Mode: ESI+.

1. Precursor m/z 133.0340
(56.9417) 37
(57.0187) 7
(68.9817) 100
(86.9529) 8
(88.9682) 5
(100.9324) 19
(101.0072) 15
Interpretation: Probably not a sample metabolite as such: magnesium adduct ion, MgC3H9O4+. Estimated probability 0.74. It comes off at 18.1 min.

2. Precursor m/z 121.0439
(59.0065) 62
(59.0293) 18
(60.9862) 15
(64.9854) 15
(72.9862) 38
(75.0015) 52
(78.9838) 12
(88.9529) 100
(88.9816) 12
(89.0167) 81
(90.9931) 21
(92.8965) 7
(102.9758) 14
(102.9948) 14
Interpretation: Losses from the precursor: CH4O to 89.0167, C2H6O to 75.0015. It comes off at 18.1 min.

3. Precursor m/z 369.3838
(57.0685) 7 = C4H9+
(71.0846) 8 = C5H11+
(130.1585) 22 = C8H20N+
(214.2518) 22 = C14H32N+
(304.9068) 1
(323.2219) 2
(369.3824) 100 = precursor
Interpretation: Tentatively 1-octyl-3-tetradecylurea, CCCCCCCCCCCCCCNC(=O)NCCCCCCCC or a related isomer (C23H48N2O, [M+H]+). Estimated probability 0.52. It comes off at 18.1 min.
Ranked candidates for C23H48N2O [M+H]+: 34% 1-octyl-3-tetradecylurea, CCCCCCCCCCCCCCNC(=O)NCCCCCCCC | 66% other

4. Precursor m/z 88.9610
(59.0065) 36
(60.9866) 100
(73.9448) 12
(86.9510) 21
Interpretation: Likely inorganic or metal-containing ion. Estimated probability 0.80. It comes off at 18.1 min.

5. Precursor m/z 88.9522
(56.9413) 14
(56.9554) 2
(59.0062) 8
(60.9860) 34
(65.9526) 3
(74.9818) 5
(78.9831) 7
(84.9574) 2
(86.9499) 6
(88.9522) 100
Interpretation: Likely inorganic or metal-containing ion. Estimated probability 0.80. It comes off at 18.1 min.

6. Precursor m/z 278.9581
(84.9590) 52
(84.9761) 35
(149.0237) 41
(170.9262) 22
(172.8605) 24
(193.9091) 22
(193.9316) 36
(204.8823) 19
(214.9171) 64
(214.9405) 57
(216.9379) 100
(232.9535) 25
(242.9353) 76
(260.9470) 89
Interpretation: Losses from the precursor: H2O to 260.9470, CH2O2 to 232.9535. It comes off at 18.2 min.

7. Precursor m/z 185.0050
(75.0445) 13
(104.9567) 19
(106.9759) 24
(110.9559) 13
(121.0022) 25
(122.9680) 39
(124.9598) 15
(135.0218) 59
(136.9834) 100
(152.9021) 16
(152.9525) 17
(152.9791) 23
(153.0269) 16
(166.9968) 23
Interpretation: Tentative composition C5H6NaO6+. This scan alone may not settle the call. Some main peaks are unassigned, so the spectrum may be mixed. It comes off at 18.2 min.

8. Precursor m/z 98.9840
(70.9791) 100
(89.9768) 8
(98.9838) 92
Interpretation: Likely inorganic or metal-containing ion. Estimated probability 0.80. It comes off at 18.2 min.

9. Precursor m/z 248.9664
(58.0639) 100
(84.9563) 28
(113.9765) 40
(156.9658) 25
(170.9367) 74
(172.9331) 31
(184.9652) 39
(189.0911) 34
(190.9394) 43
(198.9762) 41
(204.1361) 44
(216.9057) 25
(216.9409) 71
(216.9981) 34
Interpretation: Losses from the precursor: CH4O to 216.9409. It comes off at 18.2 min.

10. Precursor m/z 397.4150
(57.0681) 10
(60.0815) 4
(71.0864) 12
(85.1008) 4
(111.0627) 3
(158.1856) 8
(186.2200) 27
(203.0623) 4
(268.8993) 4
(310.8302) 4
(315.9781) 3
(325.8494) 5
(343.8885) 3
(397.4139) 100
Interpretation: Tentative composition C25H53N2O+. It comes off at 18.2 min.

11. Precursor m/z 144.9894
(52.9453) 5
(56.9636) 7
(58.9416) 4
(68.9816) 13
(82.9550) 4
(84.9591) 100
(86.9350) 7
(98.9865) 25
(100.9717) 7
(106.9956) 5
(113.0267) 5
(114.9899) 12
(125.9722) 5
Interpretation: Likely inorganic or metal-containing ion. Estimated probability 0.80. It comes off at 18.2 min.

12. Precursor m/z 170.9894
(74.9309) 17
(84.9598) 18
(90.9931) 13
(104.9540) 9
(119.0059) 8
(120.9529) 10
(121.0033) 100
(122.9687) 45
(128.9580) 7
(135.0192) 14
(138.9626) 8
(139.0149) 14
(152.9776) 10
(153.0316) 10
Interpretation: Likely inorganic or metal-containing ion. Estimated probability 0.80. It comes off at 18.3 min.

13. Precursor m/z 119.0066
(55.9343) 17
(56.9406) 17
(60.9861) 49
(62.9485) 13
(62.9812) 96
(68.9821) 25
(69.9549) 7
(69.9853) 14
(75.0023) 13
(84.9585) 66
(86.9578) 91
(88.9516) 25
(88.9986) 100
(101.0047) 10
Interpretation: Likely inorganic or metal-containing ion. Estimated probability 0.80. It comes off at 18.3 min.

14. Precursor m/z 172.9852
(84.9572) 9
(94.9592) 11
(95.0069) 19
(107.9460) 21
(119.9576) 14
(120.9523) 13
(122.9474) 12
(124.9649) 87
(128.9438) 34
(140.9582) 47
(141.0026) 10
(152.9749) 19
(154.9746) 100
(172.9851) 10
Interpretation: Tentative composition C3H10O2PS2+. This scan alone may not settle the call. Estimated probability 0.70. It comes off at 18.3 min.

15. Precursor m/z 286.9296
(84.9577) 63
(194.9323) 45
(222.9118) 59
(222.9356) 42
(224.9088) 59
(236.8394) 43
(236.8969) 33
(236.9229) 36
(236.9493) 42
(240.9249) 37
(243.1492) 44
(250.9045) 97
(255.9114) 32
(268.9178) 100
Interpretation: Losses from the precursor: H2O to 268.9178, CH2O2 to 240.9249. It comes off at 18.3 min.

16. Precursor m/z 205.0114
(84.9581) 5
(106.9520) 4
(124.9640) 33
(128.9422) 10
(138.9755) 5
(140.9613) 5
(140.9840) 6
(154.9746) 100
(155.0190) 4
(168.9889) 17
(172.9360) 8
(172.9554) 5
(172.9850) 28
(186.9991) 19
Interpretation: Likely inorganic or metal-containing ion. Estimated probability 0.80. It comes off at 18.4 min.

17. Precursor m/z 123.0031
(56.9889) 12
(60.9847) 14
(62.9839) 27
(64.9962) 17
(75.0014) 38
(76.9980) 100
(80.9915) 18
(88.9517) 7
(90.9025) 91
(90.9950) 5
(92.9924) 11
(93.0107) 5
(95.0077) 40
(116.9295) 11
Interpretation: Losses from the precursor: CO to 95.0077, CH2O to 92.9924, C2H2O to 80.9915, CH2O2 to 76.9980. It comes off at 18.4 min.

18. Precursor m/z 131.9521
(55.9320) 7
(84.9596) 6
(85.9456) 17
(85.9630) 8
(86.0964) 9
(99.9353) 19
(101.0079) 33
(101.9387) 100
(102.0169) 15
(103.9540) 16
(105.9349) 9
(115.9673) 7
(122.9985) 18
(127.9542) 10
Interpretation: Likely inorganic or metal-containing ion. Estimated probability 0.80. It comes off at 18.4 min.

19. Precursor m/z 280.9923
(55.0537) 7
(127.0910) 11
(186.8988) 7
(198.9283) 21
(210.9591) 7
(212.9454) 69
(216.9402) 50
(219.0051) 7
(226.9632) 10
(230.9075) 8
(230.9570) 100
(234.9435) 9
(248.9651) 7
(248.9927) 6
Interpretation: Likely inorganic or metal-containing ion. Estimated probability 0.80. It comes off at 18.5 min.

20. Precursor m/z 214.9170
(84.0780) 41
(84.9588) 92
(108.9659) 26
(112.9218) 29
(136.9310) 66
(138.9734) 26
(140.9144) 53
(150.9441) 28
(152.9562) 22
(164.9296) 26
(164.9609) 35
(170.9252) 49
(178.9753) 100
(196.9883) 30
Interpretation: Likely inorganic or metal-containing ion. This scan alone may not settle the call. Estimated probability 0.77. It comes off at 18.5 min.

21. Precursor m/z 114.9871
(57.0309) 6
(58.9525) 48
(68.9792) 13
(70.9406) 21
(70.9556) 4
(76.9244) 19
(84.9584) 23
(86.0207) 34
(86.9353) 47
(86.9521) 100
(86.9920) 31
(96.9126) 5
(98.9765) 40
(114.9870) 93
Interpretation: Likely inorganic or metal-containing ion. Estimated probability 0.80. It comes off at 18.5 min.

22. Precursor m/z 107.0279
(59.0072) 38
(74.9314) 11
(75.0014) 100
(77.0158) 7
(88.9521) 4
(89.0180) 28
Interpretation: Losses from the precursor: H2O to 89.0180, CH4O to 75.0014. It comes off at 18.5 min.

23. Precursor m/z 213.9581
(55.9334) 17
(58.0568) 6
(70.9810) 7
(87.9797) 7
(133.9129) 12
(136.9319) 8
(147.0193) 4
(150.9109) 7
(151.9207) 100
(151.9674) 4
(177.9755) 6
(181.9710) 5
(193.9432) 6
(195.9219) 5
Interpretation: Likely inorganic or metal-containing ion. Estimated probability 0.80. It comes off at 18.5 min.

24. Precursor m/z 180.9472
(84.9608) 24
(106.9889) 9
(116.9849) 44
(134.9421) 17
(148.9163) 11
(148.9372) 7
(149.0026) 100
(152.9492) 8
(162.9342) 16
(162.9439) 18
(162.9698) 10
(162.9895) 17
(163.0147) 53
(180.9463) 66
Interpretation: Probably not a sample metabolite as such: calcium adduct ion, CaC2H5O5S+. Estimated probability 0.68. It comes off at 18.5 min.

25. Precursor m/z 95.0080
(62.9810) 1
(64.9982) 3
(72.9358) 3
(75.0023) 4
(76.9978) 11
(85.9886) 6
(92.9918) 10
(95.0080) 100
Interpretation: Losses from the precursor: H2O to 76.9978, HF to 75.0023, CH2O to 64.9982. It comes off at 18.6 min.

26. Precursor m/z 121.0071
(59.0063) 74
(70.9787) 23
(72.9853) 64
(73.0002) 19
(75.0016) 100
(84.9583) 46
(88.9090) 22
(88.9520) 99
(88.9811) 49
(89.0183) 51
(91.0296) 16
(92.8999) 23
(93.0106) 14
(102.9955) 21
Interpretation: Likely inorganic or metal-containing ion. This scan alone may not settle the call. Estimated probability 0.71. It comes off at 18.6 min.

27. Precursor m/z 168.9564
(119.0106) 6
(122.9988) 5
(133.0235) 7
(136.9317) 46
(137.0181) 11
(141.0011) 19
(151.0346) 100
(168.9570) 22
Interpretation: Likely inorganic or metal-containing ion. This scan alone may not settle the call. Estimated probability 0.73. It comes off at 18.7 min.

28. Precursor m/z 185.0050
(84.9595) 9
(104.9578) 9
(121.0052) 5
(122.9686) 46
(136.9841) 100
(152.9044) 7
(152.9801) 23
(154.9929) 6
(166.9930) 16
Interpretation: Likely inorganic or metal-containing ion. Estimated probability 0.80. It comes off at 18.7 min.

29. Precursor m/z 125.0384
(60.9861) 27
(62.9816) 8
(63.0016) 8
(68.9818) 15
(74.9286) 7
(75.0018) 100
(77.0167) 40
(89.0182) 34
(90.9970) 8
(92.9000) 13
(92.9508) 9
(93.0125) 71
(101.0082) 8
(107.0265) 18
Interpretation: Probably not a sample metabolite as such: aluminium adduct ion, AlC2H10O4+. Estimated probability 0.68. It comes off at 18.7 min.

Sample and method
Species: Mus musculus
MS platform: 6545 Q-TOF LC/MS
Sample: treatment: ARDS, engineered EVs (IL10); material: bronchoalveolar lavage fluid; extract: chloroform-methanol-water (1:3:1); health: ARDS; latitude and longitude as deposited: 40.00 N, 83.02 W
Data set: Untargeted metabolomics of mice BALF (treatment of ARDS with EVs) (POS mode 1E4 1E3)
